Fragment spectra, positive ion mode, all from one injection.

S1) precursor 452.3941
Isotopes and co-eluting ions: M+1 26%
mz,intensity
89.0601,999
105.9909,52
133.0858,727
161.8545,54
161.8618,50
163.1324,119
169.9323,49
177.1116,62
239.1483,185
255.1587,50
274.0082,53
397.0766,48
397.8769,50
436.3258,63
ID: [M+NH4]+ of C24H50O6; a weak lead is CCCCCCCCCCCCCCOCCOCCOCCOCCOCCO or something close to it. Class: Organooxygen compounds. tR 17.3 min. Energy setting: 30.
Ranked candidates for C24H50O6 [M+NH4]+: 42% CCCCCCCCCCCCCCOCCOCCOCCOCCOCCO; 58% not listed
Assigned peaks: 239.1483 = C10H23O6+; 163.1324 = C8H19O3+

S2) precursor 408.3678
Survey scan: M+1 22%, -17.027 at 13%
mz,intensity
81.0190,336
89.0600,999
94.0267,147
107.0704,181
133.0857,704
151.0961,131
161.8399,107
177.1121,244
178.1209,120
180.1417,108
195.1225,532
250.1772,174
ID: [M+NH4]+ of C22H46O5; a weak lead is 2-[2-[2-(2-tetradecoxyethoxy)ethoxy]ethoxy]ethanol, CCCCCCCCCCCCCCOCCOCCOCCOCCO or something close to it. Class: Organooxygen compounds. tR 17.3 min. Energy setting: 30.
Ranked candidates for C22H46O5 [M+NH4]+: 37% 2-[2-[2-(2-tetradecoxyethoxy)ethoxy]ethoxy]ethanol, CCCCCCCCCCCCCCOCCOCCOCCOCCO; 63% not listed
Assigned peaks: 195.1225 = C8H19O5+; 151.0961 = C6H15O4+; 107.0704 = C4H11O3+; 81.0190 = CH5O4+

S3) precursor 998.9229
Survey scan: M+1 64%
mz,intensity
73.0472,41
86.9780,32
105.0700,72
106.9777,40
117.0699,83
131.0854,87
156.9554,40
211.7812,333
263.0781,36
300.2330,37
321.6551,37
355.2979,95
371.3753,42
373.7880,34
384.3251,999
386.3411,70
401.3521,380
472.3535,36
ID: Low-mass fragments fit 131.0854 C10H11+, 117.0699 C9H9+, 105.0700 C8H9+. tR 17.4 min. Energy setting: 30.

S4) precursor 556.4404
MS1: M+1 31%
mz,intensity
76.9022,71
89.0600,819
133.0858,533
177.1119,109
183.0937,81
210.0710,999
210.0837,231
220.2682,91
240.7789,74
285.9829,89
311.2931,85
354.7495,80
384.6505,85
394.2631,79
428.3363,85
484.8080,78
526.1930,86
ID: Tentative composition C28H62NO9+. tR 17.4 min. Energy setting: 30.
Ranked candidates for C28H58O9 [M+NH4]+: 45% Octaethylene glycol monododecyl ether, CCCCCCCCCCCCOCCOCCOCCOCCOCCOCCOCCOCCO; 55% not listed
Assigned peaks: 177.1119 = C8H17O4+; 133.0858 = C6H13O3+; 89.0600 = C4H9O2+

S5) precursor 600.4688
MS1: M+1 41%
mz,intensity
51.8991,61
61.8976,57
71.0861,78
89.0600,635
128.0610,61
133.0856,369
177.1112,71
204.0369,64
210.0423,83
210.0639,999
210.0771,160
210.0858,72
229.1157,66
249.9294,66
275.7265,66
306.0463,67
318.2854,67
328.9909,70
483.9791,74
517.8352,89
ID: Low-mass fragments fit 133.0856 C6H13O3+, 89.0600 C4H9O2+, 71.0861 C5H11+. tR 17.4 min. Energy setting: 30.

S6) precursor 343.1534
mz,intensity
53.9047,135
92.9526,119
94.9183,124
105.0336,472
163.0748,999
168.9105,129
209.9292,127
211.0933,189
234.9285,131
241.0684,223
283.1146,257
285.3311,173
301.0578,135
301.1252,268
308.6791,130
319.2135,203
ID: Tentatively Di(propylene glycol) dibenzoate, CC(COCC(C)OC(=O)c1ccccc1)OC(=O)c1ccccc1 (C20H22O5, [M+H]+). Much of the strong signal is not assigned to this ion. The spectrum may be mixed. tR 17.4 min. Energy setting: 30.

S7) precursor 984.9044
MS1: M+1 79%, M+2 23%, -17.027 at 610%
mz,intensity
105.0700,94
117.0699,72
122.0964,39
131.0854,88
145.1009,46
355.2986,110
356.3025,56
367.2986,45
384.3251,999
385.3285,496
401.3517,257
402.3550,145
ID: Low-mass fragments fit 131.0854 C10H11+, 117.0699 C9H9+, 105.0700 C8H9+. tR 17.4 min. Energy setting: 30.

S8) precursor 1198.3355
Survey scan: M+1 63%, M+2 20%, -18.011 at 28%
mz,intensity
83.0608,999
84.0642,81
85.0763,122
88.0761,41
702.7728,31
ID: Low-mass fragments fit 85.0763 C4H9N2+, 83.0608 C4H7N2+. tR 17.4 min. Energy setting: 30.

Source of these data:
MS platform: Thermo Q Exactive HF-X Orbitrap
Run details: run type: pooled QC; method: reversed phase C30, polarity switching; material: Blood (plasma); chromatography: Reversed phase; Thermo Accucore C30 (150 x 2.1 mm, 2.6 µm); sec fraction: QC Pool; sample source: Plasma VLDL Fraction
Study: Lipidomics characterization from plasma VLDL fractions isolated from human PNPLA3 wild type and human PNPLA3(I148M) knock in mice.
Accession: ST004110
